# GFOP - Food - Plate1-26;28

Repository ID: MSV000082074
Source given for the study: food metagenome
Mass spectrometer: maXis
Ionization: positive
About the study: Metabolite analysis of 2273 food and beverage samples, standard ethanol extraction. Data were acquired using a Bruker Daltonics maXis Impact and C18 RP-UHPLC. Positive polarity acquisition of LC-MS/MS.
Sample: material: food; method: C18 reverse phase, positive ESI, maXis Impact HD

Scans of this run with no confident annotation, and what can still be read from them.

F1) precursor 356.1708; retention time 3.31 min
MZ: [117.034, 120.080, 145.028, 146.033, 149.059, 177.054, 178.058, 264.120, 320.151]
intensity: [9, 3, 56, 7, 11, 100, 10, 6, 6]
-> Ion formula C17H26NO7+; adduct and structure open. A better scan would help confirm this.
Annotated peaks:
- 177.054: C10H9O3+
- 149.059: C9H9O2+
- 145.028: C9H5O2+

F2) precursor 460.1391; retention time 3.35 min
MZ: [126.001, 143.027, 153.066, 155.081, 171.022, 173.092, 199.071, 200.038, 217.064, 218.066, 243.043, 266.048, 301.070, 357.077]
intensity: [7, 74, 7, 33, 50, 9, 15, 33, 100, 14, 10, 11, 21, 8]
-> Ranked ion formulas (unconfirmed): C18H26N3O9S+ (97% of fragment height). Small ions: 173.092 C7H13N2O3+, 155.081 C7H11N2O2+.

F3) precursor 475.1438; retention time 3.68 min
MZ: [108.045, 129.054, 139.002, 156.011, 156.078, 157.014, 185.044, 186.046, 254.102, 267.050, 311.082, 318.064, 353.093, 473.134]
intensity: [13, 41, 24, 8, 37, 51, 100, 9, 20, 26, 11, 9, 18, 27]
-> Likely formula C20H26O13 ([M+H]+, ion C20H27O13+). A better scan would help confirm this.
Possible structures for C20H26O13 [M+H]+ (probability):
- COc1cc(C=CC(=O)OCC(O)COC2OC(C(=O)O)C(O)C(O)C2O)cc(OC)c1O (in silico), p=0.13
- not listed, p=0.87
Annotated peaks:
- 267.050: C12H11O7+
- 185.044: C8H9O5+
- 157.014: C6H5O5+
- 129.054: C6H9O3+

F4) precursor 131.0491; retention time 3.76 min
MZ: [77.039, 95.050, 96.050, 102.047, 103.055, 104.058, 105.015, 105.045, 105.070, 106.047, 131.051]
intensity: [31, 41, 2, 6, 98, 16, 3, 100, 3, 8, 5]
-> Ion formula C9H7O+; adduct and structure open.

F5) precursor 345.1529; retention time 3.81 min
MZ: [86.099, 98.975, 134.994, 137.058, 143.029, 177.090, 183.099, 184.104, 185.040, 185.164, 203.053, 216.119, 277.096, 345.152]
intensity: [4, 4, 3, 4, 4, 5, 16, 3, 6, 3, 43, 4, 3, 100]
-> Best ion formula, uncertain: C16H25O8+. A better scan would help confirm this.

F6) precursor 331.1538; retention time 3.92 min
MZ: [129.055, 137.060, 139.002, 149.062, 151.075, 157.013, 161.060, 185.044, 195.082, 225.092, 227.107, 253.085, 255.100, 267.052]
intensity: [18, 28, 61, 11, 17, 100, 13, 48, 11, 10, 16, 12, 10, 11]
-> Likely formula C19H22O5 ([M+H]+, ion C19H23O5+).
Annotated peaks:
- 255.100: C16H15O3+
- 253.085: C16H13O3+
- 227.107: C15H15O2+
- 225.092: C15H13O2+
- 185.044: C8H9O5+
- 161.060: C10H9O2+
- 157.013: C6H5O5+
- 151.075: C9H11O2+
- 137.060: C8H9O2+
- 129.055: C6H9O3+

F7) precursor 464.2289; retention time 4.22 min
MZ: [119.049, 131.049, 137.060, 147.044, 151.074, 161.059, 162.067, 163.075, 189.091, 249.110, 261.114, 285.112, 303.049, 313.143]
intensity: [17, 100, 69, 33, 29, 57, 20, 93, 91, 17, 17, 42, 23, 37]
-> No confident match or formula.

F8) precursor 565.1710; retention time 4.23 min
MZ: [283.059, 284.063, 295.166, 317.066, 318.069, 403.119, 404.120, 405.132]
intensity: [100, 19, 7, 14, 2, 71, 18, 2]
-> Best ion formula, uncertain: C30H29O11+.
Annotated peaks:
- 403.119: C24H19O6+
- 317.066: C16H13O7+
- 283.059: C16H11O5+

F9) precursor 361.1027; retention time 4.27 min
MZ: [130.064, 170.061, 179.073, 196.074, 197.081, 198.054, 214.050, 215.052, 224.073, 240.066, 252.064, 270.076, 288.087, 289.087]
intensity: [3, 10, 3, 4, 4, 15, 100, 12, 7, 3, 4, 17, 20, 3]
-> Best ion formula, uncertain: C17H17N2O7+.
Annotated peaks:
- 288.087: C15H14NO5+
- 270.076: C15H12NO4+
- 214.050: C12H8NO3+
- 198.054: C12H8NO2+

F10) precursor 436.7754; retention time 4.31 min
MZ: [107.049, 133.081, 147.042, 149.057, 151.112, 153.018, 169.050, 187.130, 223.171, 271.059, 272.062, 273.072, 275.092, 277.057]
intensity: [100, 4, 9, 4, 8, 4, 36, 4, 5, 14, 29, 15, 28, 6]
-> Small ions: 151.112 C10H15O+, 107.049 C7H7O+.

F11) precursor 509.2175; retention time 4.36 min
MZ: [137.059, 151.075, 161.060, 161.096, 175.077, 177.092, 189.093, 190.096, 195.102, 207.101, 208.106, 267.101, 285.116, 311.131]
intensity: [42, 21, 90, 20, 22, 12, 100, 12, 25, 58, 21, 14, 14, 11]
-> Likely formula C29H32O8 ([M+H]+, ion C29H33O8+).
Annotated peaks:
- 267.101: C17H15O3+
- 207.101: C12H15O3+
- 195.102: C11H15O3+
- 161.096: C11H13O+
- 161.060: C10H9O2+
- 151.075: C9H11O2+
- 137.059: C8H9O2+

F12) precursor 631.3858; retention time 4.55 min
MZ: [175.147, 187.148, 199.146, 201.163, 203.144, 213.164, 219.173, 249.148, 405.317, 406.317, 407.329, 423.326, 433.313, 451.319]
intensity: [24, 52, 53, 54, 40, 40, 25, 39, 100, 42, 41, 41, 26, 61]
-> Ion formula C36H55O9+; adduct and structure open.
Annotated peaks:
- 451.319: C30H43O3+
- 423.326: C29H43O2+
- 407.329: C29H43O+
- 249.148: C15H21O3+
- 213.164: C16H21+
- 203.144: C14H19O+
- 201.163: C15H21+
- 187.148: C14H19+
- 175.147: C13H19+

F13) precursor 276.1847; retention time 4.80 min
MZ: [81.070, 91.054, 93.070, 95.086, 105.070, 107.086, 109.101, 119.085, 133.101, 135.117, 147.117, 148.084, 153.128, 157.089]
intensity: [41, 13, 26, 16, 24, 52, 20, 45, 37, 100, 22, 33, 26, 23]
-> Small ions: 153.128 C10H17O+, 109.101 C8H13+, 95.086 C7H11+, 81.070 C6H9+.

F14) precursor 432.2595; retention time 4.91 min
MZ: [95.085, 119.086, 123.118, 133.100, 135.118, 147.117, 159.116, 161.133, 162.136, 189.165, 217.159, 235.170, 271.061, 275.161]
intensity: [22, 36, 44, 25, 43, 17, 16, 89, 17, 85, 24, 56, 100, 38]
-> Ion formula C21H38NO8+; adduct and structure open.

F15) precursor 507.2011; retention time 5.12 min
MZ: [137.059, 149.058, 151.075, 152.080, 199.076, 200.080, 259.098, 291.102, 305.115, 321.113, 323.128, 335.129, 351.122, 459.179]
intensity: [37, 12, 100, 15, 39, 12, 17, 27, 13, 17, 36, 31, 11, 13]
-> Likely formula C29H30O8 ([M+H]+, ion C29H31O8+).
Annotated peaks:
- 459.179: C28H27O6+
- 351.122: C21H19O5+
- 323.128: C20H19O4+
- 321.113: C20H17O4+
- 291.102: C19H15O3+
- 259.098: C15H15O4+
- 199.076: C13H11O2+
- 151.075: C9H11O2+
- 137.059: C8H9O2+
